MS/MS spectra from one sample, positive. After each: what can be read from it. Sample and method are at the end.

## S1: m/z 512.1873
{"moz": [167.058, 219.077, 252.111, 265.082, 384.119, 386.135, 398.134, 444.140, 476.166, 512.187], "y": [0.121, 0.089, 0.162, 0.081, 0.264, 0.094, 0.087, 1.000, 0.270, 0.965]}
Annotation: Probably not a sample metabolite as such: calcium adduct ion, CaC18H36N2O12+. It comes off at 7.1 min.

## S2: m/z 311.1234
{"moz": [131.086, 206.118, 224.128, 265.119, 267.134, 279.098, 293.114, 293.149, 294.097, 311.124], "y": [0.074, 0.058, 0.078, 0.101, 0.094, 0.081, 0.290, 0.172, 0.097, 1.000], "ion": ["C10H11+", "C12H16NO2+", "C12H18NO3+ (C2HNO3 lost)", "C13H17N2O4+ (CH2O2 lost)", "C13H19N2O4+ (CO2 lost)", "C13H15N2O5+ (CH4O lost)", "C14H17N2O5+ (H2O lost)", "", "C14H16NO6+ (NH3 lost)", "precursor"]}
Annotation: Ion C14H19N2O6+, likely [M+H]+ of C14H18N2O6; structure open. It comes off at 7.1 min.

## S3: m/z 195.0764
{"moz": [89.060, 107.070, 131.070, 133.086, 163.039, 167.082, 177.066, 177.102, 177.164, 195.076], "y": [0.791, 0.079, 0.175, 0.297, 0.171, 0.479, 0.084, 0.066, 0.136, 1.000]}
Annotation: The ion is C9H11N2O3+. It comes off at 7.2 min.

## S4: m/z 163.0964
{"moz": [57.070, 71.049, 85.065, 89.060, 101.096, 103.039, 107.070, 127.075, 131.016, 131.070], "y": [0.290, 0.647, 0.267, 0.536, 0.156, 0.411, 0.179, 0.164, 1.000, 0.137], "ion": ["C4H9+", "C4H7O+ (C3H8O3 lost)", "C5H9O+ (C2H6O3 lost)", "C4H9O2+ (C3H6O2 lost)", "C6H13O+ (CH2O3 lost)", "C4H7O3+ (C3H8O lost)", "C4H11O3+ (C3H4O lost)", "C7H11O2+ (2 H2O lost)", "", "C6H11O3+ (CH4O lost)"]}
Annotation: Ion C7H15O4+, likely [M+H]+ of C7H14O4; structure open. It comes off at 7.2 min.

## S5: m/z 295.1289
{"moz": [86.097, 120.081, 179.056, 231.113, 249.124, 263.103, 277.082, 277.119, 278.102, 295.129], "y": [0.057, 0.075, 0.052, 0.041, 0.056, 0.107, 0.040, 0.244, 0.040, 1.000], "ion": ["C5H12N+", "C8H10N+", "", "C13H15N2O2+ (CH2O2 + H2O lost)", "C13H17N2O3+ (CH2O2 lost)", "C13H15N2O4+ (CH4O lost)", "", "C14H17N2O4+ (H2O lost)", "C14H16NO5+ (NH3 lost)", "precursor"]}
Annotation: [M+H]+ of C14H18N2O5; probably Aspartame, COC(=O)C(Cc1ccccc1)NC(=O)C(N)CC(=O)O or a near isomer. It comes off at 7.2 min.
Possible structures for C14H18N2O5 [M+H]+ (probability): Aspartame, COC(=O)C(Cc1ccccc1)NC(=O)C(N)CC(=O)O 0.29; Glutamylphenylalanine, NC(CCC(=O)NC(Cc1ccccc1)C(=O)O)C(=O)O 0.07; other 0.64

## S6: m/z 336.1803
{"moz": [166.123, 176.092, 291.134, 318.098, 318.114, 318.135, 318.150, 318.171, 319.128, 336.180], "y": [0.024, 0.054, 0.018, 0.025, 0.017, 0.026, 0.022, 0.022, 0.021, 1.000], "ion": ["C10H16NO+", "C7H14NO4+", "", "", "", "", "", "C18H24NO4+ (H2O lost)", "", "precursor"]}
Annotation: Ion formula probably C18H26NO5+. A better scan would help confirm this. It comes off at 7.2 min.

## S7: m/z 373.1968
{"moz": [70.065, 86.096, 91.057, 285.009, 285.145, 287.007, 305.018, 357.067, 358.174, 373.197], "y": [0.039, 0.063, 0.159, 0.051, 0.272, 0.084, 0.036, 0.131, 0.129, 1.000], "ion": ["C4H8N+", "C5H12N+", "", "", "C13H21N2O5+ (C4H8O2 lost)", "", "", "", "C16H26N2O7+•", "precursor"]}
Annotation: Ion formula probably C17H29N2O7+. Another ion of the same compound would help confirm this. It comes off at 7.3 min.

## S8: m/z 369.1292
{"moz": [217.023, 291.099, 307.130, 319.093, 323.125, 333.108, 337.102, 351.120, 351.154, 369.129], "y": [0.074, 0.107, 0.072, 0.135, 0.054, 0.062, 0.115, 0.559, 0.159, 1.000], "ion": ["", "C14H15N2O5+ (C2H6O3 lost)", "", "C15H15N2O6+ (CH6O2 lost)", "", "C16H17N2O6+ (2 H2O lost)", "", "C16H19N2O7+ (H2O lost)", "", "precursor"]}
Annotation: Ion C16H21N2O8+, likely [M+H]+ of C16H20N2O8; structure open. It comes off at 7.3 min.

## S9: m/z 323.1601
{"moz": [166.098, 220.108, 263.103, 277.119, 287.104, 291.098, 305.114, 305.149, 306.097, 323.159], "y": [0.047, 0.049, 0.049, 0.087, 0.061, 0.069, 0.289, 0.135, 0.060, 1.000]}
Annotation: Ion formula probably C16H23N2O5+. The call may need more than this one scan. It comes off at 7.3 min.

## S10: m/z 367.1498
{"moz": [233.104, 317.112, 321.113, 321.147, 331.129, 335.123, 349.103, 349.141, 349.174, 367.152], "y": [0.080, 0.077, 0.068, 0.058, 0.046, 0.074, 0.133, 0.268, 0.059, 1.000], "ion": ["", "", "", "", "C17H19N2O5+ (2 H2O lost)", "C16H19N2O6+ (CH4O lost)", "", "C17H21N2O6+ (H2O lost)", "", "precursor"]}
Annotation: Ion C17H23N2O7+, likely [M+H]+ of C17H22N2O7; structure open. A better scan would help confirm this. It comes off at 7.3 min.

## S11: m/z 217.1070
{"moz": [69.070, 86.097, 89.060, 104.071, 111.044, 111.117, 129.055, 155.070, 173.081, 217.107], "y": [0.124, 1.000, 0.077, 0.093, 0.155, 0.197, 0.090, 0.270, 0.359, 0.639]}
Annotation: Low-mass fragments fit 173.081 C8H13O4+, 155.070 C8H11O3+, 129.055 C6H9O3+, 111.117 C8H15+, 111.044 C6H7O2+, 89.060 C4H9O2+, 86.097 C5H12N+, 69.070 C5H9+. Commonly read as 86.097 (leucine or isoleucine immonium), though other structures fit. Formula: undetermined. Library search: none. It comes off at 7.4 min.

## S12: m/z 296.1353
{"moz": [164.093, 278.102, 278.137, 296.135], "y": [1.000, 0.027, 0.022, 0.384], "ion": ["C7H10N5+", "", "", "precursor"]}
Annotation: [M+H]+ of C12H17N5O4; a weak lead is n6-ethyladenosine, CCNc1ncnc2c1ncn2C1OC(CO)C(O)C1O or something close to it. Class: Purine nucleosides. It comes off at 7.5 min.
Possible structures for C12H17N5O4 [M+H]+ (probability): N6,N6-Dimethyladenosine, CN(C)c1ncnc2c1ncn2C1OC(CO)C(O)C1O 0.11; n6-ethyladenosine, CCNc1ncnc2c1ncn2C1OC(CO)C(O)C1O 0.07; other 0.82

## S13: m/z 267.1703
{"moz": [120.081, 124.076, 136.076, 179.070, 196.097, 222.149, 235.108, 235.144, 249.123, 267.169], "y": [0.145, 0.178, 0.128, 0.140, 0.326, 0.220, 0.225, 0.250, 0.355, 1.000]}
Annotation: Precursor loses CH4O to 235.144, CH3NO to 222.149. Low-mass fragments fit 136.076 C8H10NO+, 124.076 C7H10NO+, 120.081 C8H10N+. Commonly read as 136.076 (tyrosine immonium), 120.081 (phenylalanine immonium), though other structures fit. Formula: undetermined. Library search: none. It comes off at 7.5 min.

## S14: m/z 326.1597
{"moz": [70.065, 88.039, 130.086, 197.129, 227.139, 266.138, 280.117, 308.112, 308.150, 326.160], "y": [0.133, 0.092, 0.075, 0.078, 0.116, 0.076, 0.079, 0.237, 0.160, 1.000], "ion": ["C4H8N+", "C3H6NO2+", "C6H12NO2+", "", "", "C14H20NO4+ (C2H4O2 lost)", "", "", "C16H22NO5+ (H2O lost)", "precursor"]}
Annotation: Ion C16H24NO6+, likely [M+H]+ of C16H23NO6; structure open. A better scan would help confirm this. It comes off at 7.5 min.

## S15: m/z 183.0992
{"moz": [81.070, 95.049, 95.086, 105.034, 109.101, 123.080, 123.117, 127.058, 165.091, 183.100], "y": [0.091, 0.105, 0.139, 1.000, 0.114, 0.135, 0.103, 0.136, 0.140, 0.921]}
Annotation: Formula: undetermined. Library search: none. It comes off at 7.5 min.

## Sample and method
Source given for the study: environmental samples
Preparation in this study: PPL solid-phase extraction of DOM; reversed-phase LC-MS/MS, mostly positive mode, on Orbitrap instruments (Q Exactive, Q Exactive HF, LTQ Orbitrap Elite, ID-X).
Run details: material: algae extract 45% in marine DOM; extract: PPL solid-phase extraction; method: laboratory 24
Title: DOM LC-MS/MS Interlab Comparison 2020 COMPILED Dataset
